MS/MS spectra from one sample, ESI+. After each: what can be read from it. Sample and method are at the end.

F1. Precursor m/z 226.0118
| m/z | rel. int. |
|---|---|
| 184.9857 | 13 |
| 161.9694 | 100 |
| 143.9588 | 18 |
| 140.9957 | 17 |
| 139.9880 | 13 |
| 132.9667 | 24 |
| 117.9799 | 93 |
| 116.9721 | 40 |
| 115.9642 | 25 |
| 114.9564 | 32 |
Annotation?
Reads as inorganic or metal-containing ion. Retention time: 6.6 min.

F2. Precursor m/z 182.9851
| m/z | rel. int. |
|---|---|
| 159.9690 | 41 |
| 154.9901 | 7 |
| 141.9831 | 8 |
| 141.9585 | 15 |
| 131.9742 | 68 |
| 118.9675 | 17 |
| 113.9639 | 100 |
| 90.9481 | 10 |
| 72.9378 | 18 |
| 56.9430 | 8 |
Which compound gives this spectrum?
Reads as inorganic or metal-containing ion. Retention time: 6.6 min.

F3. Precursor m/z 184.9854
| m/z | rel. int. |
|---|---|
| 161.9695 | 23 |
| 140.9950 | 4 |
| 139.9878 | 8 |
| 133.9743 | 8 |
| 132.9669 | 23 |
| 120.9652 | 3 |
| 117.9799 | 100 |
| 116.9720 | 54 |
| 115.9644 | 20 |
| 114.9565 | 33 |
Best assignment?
Reads as inorganic or metal-containing ion. Retention time: 6.6 min.

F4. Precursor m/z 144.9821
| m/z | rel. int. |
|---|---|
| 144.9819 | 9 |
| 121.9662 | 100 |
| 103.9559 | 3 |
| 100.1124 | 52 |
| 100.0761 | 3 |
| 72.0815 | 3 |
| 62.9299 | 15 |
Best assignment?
Reads as inorganic or metal-containing ion. A better scan would help confirm this. Retention time: 6.6 min.

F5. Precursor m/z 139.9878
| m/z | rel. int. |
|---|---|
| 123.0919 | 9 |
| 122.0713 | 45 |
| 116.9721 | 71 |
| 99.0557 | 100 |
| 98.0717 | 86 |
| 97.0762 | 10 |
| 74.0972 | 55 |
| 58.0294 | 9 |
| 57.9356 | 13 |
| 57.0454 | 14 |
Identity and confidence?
Unknown. Retention time: 6.6 min.

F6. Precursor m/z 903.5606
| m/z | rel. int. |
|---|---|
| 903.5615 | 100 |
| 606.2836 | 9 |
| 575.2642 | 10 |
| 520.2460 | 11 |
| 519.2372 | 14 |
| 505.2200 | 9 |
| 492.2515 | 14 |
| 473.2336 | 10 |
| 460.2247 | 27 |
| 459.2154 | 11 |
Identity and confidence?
Likely formula C55H74N4O7 ([M+H]+, ion C55H75N4O7+). Class: Tetrapyrroles and derivatives. Retention time: 6.6 min.
Annotated peaks: 460.2247 C27H30N3O4+ | 505.2200 C28H31N3O6+• | 520.2460 C29H34N3O6+ | 606.2836 C38H40NO6+ | 903.5615 C55H75N4O7+ precursor
Candidates for C55H74N4O7 [M+H]+, with the chance of each: C=Cc1c(C)c2cc3nc(c4c5nc(cc6[nH]c(cc1[nH]2)c(C)c6CC)C(C)=C5C(=O)OC4(O)C(=O)OC)C(CCC(=O)OCC=C(C)CCCC(C)CCCC(C)CCCC(C)C)C3C (0.18) | C=Cc1c(C)c2cc3nc(c4c5nc(cc6[nH]c(cc1[nH]2)c(C)c6CC)C(C)=C5C1(O)OOC41C(=O)OC)C(CCC(=O)OCC=C(C)CCCC(C)CCCC(C)CCCC(C)C)C3C (0.03) | other (0.79)

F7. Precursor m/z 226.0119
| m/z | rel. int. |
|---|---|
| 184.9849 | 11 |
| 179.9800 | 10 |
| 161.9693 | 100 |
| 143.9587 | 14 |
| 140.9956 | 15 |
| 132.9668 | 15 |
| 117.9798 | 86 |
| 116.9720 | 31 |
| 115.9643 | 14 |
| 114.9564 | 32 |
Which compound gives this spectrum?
Reads as inorganic or metal-containing ion. Retention time: 6.7 min.

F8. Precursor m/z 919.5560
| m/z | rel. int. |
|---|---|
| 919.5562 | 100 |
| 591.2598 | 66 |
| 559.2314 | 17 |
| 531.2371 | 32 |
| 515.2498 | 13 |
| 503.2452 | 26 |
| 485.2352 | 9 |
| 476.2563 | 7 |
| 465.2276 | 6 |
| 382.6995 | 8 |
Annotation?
Likely formula C55H74N4O8 ([M+H]+, ion C55H75N4O8+). Retention time: 6.7 min.
Annotated peaks: 476.2563 C28H34N3O4+ | 515.2498 C26H35N4O7+ | 559.2314 C33H35O8+ | 591.2598 C35H35N4O5+ | 919.5562 C55H75N4O8+ precursor

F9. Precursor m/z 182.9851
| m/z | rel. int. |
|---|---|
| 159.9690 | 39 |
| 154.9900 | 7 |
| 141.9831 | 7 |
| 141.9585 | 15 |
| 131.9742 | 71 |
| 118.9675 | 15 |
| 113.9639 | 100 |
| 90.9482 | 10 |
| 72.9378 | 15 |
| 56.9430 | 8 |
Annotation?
Reads as inorganic or metal-containing ion. Retention time: 6.7 min.

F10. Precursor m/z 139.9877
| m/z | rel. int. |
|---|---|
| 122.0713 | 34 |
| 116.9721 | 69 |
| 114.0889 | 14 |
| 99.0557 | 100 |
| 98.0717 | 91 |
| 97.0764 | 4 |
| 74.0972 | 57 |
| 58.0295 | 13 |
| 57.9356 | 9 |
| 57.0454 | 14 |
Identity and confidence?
Not annotated. Retention time: 6.7 min.

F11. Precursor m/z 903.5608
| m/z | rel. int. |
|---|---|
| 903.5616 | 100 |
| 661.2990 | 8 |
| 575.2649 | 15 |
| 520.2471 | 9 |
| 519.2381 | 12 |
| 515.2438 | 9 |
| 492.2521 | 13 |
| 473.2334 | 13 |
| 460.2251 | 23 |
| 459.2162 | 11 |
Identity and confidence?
Likely formula C55H74N4O7 ([M+H]+, ion C55H75N4O7+). Class: Tetrapyrroles and derivatives. Retention time: 6.7 min.
Annotated peaks: 460.2251 C27H30N3O4+ | 575.2649 C35H35N4O4+ | 903.5616 C55H75N4O7+ precursor
Candidates for C55H74N4O7 [M+H]+, with the chance of each: C=Cc1c(C)c2cc3nc(c4c5nc(cc6[nH]c(cc1[nH]2)c(C)c6CC)C(C)=C5C(=O)OC4(O)C(=O)OC)C(CCC(=O)OCC=C(C)CCCC(C)CCCC(C)CCCC(C)C)C3C (0.18) | C=Cc1c(C)c2cc3nc(c4c5nc(cc6[nH]c(cc1[nH]2)c(C)c6CC)C(C)=C5C1(O)OOC41C(=O)OC)C(CCC(=O)OCC=C(C)CCCC(C)CCCC(C)CCCC(C)C)C3C (0.03) | other (0.79)

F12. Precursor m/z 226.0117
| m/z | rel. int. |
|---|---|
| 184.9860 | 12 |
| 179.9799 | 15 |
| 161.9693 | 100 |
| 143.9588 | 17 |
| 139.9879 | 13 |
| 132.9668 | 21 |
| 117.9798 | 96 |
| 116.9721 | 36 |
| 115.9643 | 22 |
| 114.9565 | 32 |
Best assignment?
Reads as inorganic or metal-containing ion. Retention time: 6.7 min.

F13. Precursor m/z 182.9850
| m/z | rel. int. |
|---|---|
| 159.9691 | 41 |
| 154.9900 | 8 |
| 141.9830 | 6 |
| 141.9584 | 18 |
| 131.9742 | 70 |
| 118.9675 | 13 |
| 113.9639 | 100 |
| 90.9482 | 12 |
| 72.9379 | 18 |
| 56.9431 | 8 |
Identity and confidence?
Reads as inorganic or metal-containing ion. Retention time: 6.7 min.

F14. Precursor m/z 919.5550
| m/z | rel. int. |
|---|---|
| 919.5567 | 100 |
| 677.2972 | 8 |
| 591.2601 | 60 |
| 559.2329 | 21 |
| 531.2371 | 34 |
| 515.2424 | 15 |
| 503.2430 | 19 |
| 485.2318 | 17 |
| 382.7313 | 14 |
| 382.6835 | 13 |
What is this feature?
Likely formula C55H74N4O8 ([M+H]+, ion C55H75N4O8+). Retention time: 6.7 min.
Annotated peaks: 591.2601 C35H35N4O5+ | 677.2972 C39H41N4O7+ | 919.5567 C55H75N4O8+ precursor

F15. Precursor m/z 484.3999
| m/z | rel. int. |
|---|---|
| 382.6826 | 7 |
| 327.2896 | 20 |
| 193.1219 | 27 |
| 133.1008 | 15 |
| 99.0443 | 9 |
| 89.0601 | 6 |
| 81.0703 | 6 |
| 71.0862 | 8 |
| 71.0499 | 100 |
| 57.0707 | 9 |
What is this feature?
Best ion formula, uncertain: C28H54NO5+. Retention time: 6.7 min.
Annotated peaks: 57.0707 C4H9+ | 71.0499 C4H7O+ | 71.0862 C5H11+ | 81.0703 C6H9+ | 99.0443 C5H7O2+ | 133.1008 C10H13+ | 193.1219 C12H17O2+ | 327.2896 C20H39O3+ (loss of C8H15NO2)

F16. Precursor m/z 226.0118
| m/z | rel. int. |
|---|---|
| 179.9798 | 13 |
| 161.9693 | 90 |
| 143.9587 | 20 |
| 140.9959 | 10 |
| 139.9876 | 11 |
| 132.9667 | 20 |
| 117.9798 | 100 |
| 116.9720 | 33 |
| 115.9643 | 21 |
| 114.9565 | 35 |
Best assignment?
Reads as inorganic or metal-containing ion. Retention time: 6.7 min.

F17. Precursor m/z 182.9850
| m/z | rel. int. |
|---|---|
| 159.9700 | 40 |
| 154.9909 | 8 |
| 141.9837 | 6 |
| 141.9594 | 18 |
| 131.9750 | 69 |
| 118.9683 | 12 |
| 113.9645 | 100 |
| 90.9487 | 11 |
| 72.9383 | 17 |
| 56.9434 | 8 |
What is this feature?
Reads as inorganic or metal-containing ion. Retention time: 6.7 min.

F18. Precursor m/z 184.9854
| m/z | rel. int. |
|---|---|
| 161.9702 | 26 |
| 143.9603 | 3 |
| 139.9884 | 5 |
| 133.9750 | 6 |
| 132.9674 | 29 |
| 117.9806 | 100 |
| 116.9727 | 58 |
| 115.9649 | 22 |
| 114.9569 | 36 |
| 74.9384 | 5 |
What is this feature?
Reads as inorganic or metal-containing ion. Retention time: 6.7 min.

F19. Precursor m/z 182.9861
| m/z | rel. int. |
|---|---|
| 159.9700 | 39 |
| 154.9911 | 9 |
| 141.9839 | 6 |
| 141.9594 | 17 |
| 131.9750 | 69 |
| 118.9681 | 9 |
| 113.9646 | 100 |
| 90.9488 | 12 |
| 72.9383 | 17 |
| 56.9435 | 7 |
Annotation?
Reads as inorganic or metal-containing ion. Retention time: 6.8 min.

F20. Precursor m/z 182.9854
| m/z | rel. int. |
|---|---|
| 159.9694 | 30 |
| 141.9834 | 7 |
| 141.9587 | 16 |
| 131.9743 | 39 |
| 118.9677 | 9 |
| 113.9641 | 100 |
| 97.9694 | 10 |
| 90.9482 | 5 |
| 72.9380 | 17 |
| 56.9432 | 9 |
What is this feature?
Reads as inorganic or metal-containing ion. Retention time: 6.8 min.

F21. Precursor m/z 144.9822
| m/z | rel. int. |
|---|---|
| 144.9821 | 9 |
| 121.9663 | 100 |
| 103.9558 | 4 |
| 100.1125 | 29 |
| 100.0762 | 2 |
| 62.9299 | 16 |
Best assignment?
Reads as inorganic or metal-containing ion. A better scan would help confirm this. Retention time: 6.8 min.

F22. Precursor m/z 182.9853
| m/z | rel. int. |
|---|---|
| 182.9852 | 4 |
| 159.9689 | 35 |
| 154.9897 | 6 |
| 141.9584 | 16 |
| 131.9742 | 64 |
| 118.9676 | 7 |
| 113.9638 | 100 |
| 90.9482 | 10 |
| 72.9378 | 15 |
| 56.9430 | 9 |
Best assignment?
Reads as inorganic or metal-containing ion. Retention time: 6.9 min.

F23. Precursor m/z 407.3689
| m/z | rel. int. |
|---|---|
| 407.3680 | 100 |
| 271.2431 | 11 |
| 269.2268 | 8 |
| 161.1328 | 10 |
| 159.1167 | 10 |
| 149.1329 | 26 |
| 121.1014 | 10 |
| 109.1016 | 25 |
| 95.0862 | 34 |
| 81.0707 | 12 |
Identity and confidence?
Composition C30H47+; not identified further. A better scan would help confirm this. Retention time: 6.9 min.
Annotated peaks: 81.0707 C6H9+ | 95.0862 C7H11+ | 109.1016 C8H13+ | 121.1014 C9H13+ | 149.1329 C11H17+ | 159.1167 C12H15+ | 161.1328 C12H17+ | 269.2268 C20H29+ (loss of C10H18) | 271.2431 C20H31+ (loss of C10H16) | 407.3680 C30H47+ precursor

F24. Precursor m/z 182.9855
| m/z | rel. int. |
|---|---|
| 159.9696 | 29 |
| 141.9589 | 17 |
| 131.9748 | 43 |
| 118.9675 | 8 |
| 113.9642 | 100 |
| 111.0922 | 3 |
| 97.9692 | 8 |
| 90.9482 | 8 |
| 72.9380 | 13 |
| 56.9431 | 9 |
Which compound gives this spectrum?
Reads as inorganic or metal-containing ion. Retention time: 6.9 min.

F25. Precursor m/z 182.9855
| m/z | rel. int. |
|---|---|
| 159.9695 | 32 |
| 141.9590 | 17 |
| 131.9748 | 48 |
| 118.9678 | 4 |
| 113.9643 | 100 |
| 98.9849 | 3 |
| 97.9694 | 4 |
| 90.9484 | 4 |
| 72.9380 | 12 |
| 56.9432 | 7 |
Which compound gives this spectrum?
Reads as inorganic or metal-containing ion. Retention time: 7.0 min.

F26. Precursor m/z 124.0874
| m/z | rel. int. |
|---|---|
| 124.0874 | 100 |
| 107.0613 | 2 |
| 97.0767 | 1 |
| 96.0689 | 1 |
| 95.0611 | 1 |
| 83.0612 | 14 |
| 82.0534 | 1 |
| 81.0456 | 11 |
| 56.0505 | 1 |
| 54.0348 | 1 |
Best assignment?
Best ion formula, uncertain: C6H10N3+. A better scan would help confirm this. Retention time: 7.0 min.
Annotated peaks: 54.0348 C3H4N+ (loss of C3H6N2) | 56.0505 C3H6N+ (loss of C3H4N2) | 81.0456 C4H5N2+ (loss of C2H5N) | 83.0612 C4H7N2+ (loss of C2H3N) | 95.0611 C5H7N2+ (loss of CH3N) | 97.0767 C5H9N2+ (loss of HCN) | 107.0613 C6H7N2+ (loss of NH3) | 124.0874 C6H10N3+ precursor

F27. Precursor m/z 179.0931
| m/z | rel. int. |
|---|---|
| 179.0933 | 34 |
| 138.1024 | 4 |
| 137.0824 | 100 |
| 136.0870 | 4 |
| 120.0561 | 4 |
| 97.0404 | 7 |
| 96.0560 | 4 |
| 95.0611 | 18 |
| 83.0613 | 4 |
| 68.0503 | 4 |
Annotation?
Likely formula C8H10N4O ([M+H]+, ion C8H11N4O+). Retention time: 7.0 min.
Annotated peaks: 68.0503 C4H6N+ (loss of C4H5N3O) | 95.0611 C5H7N2+ (loss of C3H4N2O) | 96.0560 C4H6N3+ (loss of C4H5NO) | 97.0404 C4H5N2O+ (loss of C4H6N2) | 120.0561 C6H6N3+ (loss of C2H5NO) | 137.0824 C6H9N4+ (loss of C2H2O) | 179.0933 C8H11N4O+ precursor

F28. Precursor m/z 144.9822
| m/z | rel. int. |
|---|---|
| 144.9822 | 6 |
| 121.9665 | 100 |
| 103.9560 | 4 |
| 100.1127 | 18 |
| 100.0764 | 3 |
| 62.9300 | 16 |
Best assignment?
Reads as inorganic or metal-containing ion. A better scan would help confirm this. Retention time: 7.1 min.

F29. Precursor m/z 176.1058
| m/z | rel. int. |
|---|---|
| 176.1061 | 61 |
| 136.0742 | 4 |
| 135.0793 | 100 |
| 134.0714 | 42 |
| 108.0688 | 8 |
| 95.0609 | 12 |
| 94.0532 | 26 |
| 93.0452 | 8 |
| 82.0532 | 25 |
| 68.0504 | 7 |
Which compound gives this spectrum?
Low-mass fragments fit 68.0504 C4H6N+. Retention time: 7.1 min.

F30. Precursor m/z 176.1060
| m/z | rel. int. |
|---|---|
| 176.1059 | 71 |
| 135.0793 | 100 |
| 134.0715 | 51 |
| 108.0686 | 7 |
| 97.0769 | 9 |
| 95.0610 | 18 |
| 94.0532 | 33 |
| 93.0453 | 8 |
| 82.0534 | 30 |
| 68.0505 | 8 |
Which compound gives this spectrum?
Low-mass fragments fit 97.0769 C5H9N2+, 68.0505 C4H6N+. Retention time: 7.2 min.

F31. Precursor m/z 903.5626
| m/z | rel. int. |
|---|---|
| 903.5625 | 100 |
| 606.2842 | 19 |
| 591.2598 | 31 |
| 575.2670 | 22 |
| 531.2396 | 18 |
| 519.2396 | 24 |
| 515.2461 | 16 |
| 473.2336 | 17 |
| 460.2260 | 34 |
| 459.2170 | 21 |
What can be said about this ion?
Likely formula C55H74N4O7 ([M+H]+, ion C55H75N4O7+). Class: Tetrapyrroles and derivatives. Retention time: 7.2 min.
Annotated peaks: 575.2670 C35H35N4O4+ | 591.2598 C35H35N4O5+ | 606.2842 C38H40NO6+ | 903.5625 C55H75N4O7+ precursor
Candidates for C55H74N4O7 [M+H]+, with the chance of each: C=Cc1c(C)c2cc3nc(c4c5nc(cc6[nH]c(cc1[nH]2)c(C)c6CC)C(C)=C5C(=O)OC4(O)C(=O)OC)C(CCC(=O)OCC=C(C)CCCC(C)CCCC(C)CCCC(C)C)C3C (0.18) | C=Cc1c(C)c2cc3nc(c4c5nc(cc6[nH]c(cc1[nH]2)c(C)c6CC)C(C)=C5C1(O)OOC41C(=O)OC)C(CCC(=O)OCC=C(C)CCCC(C)CCCC(C)CCCC(C)C)C3C (0.03) | other (0.79)

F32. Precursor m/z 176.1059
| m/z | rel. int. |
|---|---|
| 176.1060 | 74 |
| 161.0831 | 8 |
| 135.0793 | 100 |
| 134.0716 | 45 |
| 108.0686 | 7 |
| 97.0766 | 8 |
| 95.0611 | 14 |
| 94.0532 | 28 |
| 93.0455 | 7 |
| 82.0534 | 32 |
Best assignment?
Not annotated. Retention time: 7.2 min.

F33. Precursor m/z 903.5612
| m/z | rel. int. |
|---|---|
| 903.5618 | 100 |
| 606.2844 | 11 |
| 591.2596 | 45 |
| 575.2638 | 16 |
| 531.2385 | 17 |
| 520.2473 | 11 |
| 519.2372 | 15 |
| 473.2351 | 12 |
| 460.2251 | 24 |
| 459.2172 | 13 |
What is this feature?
Best ion formula, uncertain: C55H75N4O7+. A better scan would help confirm this. Retention time: 7.2 min.
Annotated peaks: 460.2251 C27H30N3O4+ | 591.2596 C35H35N4O5+ | 606.2844 C38H40NO6+ | 903.5618 C55H75N4O7+ precursor

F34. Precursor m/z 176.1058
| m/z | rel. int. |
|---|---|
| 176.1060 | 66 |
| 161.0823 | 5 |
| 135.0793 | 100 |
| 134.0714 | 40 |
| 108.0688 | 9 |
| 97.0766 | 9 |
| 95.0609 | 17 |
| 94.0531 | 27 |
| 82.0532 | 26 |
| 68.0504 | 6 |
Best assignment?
Best ion formula, uncertain: C11H14NO+. The call may need more than this one scan. Retention time: 7.3 min.

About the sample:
Sample origin: Pycnocoma chevalieri
Acquired on: Q Exactive
Sample: material: leaves; extract: ethyl acetate (100%); method: Q Exactive, reverse phase C18, ESI positive
Dataset: sdiv ecometabolomics toydataset
